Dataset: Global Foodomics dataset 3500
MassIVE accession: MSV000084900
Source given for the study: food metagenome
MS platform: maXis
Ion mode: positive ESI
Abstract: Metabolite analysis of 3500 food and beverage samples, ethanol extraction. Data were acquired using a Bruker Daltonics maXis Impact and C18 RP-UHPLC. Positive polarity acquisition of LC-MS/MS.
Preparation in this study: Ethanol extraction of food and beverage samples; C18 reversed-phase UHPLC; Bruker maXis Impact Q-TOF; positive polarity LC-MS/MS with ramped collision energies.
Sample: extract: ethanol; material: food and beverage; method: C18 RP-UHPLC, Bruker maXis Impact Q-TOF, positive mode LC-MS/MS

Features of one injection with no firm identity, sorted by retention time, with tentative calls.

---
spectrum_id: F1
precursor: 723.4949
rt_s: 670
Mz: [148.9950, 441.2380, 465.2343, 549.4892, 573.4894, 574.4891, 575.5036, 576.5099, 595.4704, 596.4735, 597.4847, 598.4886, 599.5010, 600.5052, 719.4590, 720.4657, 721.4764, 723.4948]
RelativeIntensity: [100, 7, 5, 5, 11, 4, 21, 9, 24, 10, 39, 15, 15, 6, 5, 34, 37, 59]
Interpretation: The ion is C41H72O8P+. This scan alone may not settle the call.

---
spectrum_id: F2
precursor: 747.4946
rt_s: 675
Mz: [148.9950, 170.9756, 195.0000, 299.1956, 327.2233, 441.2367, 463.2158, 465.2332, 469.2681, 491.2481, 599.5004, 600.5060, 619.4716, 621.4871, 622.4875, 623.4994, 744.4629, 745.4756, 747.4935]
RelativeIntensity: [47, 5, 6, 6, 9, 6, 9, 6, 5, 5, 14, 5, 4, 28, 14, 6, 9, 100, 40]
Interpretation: Peaks explained: 463.2158 C23H37NaO6P+, 148.9950 C2H7NaO4P+. The ion is C41H73NaO8P+.

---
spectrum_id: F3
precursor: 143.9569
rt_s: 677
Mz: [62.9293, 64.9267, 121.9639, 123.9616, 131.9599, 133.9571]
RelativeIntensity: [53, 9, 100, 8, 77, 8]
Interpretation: Reads as inorganic or metal-containing ion. (p = 0.80)

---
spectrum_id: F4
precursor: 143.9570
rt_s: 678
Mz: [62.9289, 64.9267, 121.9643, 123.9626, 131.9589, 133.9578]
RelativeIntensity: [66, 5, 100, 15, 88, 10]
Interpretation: Reads as inorganic or metal-containing ion. (p = 0.80)

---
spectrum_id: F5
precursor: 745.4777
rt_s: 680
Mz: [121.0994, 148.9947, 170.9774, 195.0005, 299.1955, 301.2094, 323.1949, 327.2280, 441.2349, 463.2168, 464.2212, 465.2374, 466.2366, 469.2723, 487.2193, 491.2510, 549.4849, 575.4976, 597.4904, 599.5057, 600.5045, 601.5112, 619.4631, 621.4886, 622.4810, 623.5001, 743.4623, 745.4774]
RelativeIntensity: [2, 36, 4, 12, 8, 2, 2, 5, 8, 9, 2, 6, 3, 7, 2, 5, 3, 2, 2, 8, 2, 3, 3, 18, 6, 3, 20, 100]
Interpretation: C41H71NaO8P+; most likely C41H71O8P as [M+Na]+. No structure assigned. Likely class: Glycerophospholipids. This scan alone may not settle the call. (p = 0.79).
Possible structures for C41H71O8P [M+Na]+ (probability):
  CCC=CCC=CCC=CCCCCCCCC(=O)OC(COC(=O)CCCCCCCC=CCC=CCCCCC)COP(=O)(O)OCC 0.30
  none of these 0.70

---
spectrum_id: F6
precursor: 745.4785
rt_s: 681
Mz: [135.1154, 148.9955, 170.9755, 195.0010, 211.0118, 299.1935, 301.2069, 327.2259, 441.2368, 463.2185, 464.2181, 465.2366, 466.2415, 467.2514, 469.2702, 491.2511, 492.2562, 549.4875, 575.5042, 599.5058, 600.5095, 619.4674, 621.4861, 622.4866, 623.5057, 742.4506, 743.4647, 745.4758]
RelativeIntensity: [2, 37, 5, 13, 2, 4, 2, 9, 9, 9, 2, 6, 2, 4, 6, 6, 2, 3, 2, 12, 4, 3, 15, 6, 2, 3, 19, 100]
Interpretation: C41H71NaO8P+; most likely C41H71O8P as [M+Na]+. No structure assigned. This scan alone may not settle the call. (p = 0.84).
Possible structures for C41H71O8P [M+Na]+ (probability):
  CCC=CCC=CCC=CCCCCCCCC(=O)OC(COC(=O)CCCCCCCC=CCC=CCCCCC)COP(=O)(O)OCC 0.30
  none of these 0.70

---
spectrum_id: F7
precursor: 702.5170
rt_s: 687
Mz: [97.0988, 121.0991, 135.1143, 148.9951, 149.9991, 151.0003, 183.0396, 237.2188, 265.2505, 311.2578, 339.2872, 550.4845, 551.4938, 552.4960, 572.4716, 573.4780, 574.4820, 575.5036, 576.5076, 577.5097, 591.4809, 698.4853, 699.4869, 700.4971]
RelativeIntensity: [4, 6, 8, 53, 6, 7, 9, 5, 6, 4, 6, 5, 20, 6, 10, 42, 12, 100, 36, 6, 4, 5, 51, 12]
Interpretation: Best ion formula, uncertain: C39H74O8P+. What was isolated is the M+1 isotope of that ion.

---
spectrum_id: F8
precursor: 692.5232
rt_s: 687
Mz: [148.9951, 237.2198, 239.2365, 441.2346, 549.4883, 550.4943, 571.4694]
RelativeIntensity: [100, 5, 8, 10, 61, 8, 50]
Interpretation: Best ion formula, uncertain: C37H75NO8P+. Another ion of the same compound would help confirm this. (p = 0.72)

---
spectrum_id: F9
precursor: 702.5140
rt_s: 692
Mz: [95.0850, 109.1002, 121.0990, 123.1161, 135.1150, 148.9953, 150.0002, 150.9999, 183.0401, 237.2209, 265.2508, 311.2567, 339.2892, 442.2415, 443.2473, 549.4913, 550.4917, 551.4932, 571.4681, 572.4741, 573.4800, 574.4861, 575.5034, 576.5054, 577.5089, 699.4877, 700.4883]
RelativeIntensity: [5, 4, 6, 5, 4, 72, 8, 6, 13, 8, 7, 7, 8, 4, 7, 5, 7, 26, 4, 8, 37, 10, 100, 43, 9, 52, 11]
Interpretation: Best ion formula, uncertain: C39H74O8P+. What was isolated is the M+1 isotope of that ion.

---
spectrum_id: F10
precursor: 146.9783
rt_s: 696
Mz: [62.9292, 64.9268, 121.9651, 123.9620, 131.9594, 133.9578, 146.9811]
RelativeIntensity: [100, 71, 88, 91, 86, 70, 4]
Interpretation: Reads as inorganic or metal-containing ion. (p = 0.80)

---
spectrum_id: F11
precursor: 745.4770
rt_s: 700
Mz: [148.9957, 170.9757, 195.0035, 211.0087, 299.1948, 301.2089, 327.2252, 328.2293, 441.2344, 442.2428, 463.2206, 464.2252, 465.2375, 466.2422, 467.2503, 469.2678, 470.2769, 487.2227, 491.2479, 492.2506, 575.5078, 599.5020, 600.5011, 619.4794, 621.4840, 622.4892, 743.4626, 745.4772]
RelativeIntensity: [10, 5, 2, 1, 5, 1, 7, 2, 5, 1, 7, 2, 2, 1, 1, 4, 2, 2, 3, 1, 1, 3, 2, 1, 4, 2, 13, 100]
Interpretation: Best ion formula, uncertain: C41H71NaO8P+. This scan alone may not settle the call. (p = 0.69).
Possible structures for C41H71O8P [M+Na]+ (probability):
  CCC=CCC=CCC=CCCCCCCCC(=O)OC(COC(=O)CCCCCCCC=CCC=CCCCCC)COP(=O)(O)OCC 0.26
  none of these 0.74

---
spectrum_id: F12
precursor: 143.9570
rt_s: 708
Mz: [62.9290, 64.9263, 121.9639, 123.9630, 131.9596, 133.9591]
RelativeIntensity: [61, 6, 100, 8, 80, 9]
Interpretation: Reads as inorganic or metal-containing ion. (p = 0.80)

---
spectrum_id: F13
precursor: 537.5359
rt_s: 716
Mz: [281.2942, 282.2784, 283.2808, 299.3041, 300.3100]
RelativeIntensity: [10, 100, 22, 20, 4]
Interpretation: Peaks explained: 299.3041 C18H39N2O+, 282.2784 C18H36NO+, 281.2942 C18H37N2+. Tentatively N-[2-(hexadecanoylamino)ethyl]hexadecanamide, CCCCCCCCCCCCCCCC(=O)NCCNC(=O)CCCCCCCCCCCCCCC or a related isomer (C34H68N2O2, [M+H]+). (p = 0.68).
Possible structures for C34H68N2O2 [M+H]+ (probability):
  N-[2-(hexadecanoylamino)ethyl]hexadecanamide, CCCCCCCCCCCCCCCC(=O)NCCNC(=O)CCCCCCCCCCCCCCC 0.68
  none of these 0.32

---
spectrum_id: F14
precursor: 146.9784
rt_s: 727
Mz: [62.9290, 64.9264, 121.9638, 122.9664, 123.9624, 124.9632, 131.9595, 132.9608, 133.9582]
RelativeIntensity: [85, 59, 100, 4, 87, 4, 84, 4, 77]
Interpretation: Reads as inorganic or metal-containing ion. (p = 0.80)

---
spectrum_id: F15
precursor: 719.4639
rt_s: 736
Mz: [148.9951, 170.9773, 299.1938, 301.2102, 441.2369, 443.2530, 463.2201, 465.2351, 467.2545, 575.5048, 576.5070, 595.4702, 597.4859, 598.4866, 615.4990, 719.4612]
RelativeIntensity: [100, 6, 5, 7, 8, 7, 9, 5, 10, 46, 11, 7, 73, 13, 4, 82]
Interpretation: Best ion formula, uncertain: C39H69NaO8P+. This scan alone may not settle the call.

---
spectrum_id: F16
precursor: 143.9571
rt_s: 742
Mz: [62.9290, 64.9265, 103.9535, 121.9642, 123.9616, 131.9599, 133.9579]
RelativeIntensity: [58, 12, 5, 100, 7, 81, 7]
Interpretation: Reads as inorganic or metal-containing ion. (p = 0.80)

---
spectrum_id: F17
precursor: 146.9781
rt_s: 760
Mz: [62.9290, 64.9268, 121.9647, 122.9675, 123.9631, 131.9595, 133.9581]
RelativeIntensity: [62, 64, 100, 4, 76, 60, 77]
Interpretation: Reads as inorganic or metal-containing ion. (p = 0.80)

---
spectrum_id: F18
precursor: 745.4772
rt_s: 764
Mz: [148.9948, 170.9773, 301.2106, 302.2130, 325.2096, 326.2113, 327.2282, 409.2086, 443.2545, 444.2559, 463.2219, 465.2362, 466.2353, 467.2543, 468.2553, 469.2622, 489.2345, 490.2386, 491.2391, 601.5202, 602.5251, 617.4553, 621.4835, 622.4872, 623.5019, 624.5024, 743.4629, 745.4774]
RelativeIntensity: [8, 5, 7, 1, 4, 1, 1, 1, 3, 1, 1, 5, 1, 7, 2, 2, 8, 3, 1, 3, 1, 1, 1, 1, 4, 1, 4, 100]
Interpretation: C41H71NaO8P+; most likely C41H71O8P as [M+Na]+. No structure assigned. This scan alone may not settle the call. (p = 0.80).
Possible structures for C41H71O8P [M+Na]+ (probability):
  CCC=CCC=CCC=CCCCCCCCC(=O)OC(COC(=O)CCCCCCCC=CCC=CCCCCC)COP(=O)(O)OCC 0.30
  none of these 0.70

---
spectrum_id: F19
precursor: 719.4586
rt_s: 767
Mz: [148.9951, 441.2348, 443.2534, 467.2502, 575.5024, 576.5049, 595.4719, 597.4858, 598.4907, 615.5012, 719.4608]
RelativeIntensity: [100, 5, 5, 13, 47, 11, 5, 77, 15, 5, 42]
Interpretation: C39H69NaO8P+; most likely C39H69O8P as [M+Na]+. No structure assigned. This scan alone may not settle the call. (p = 0.85)
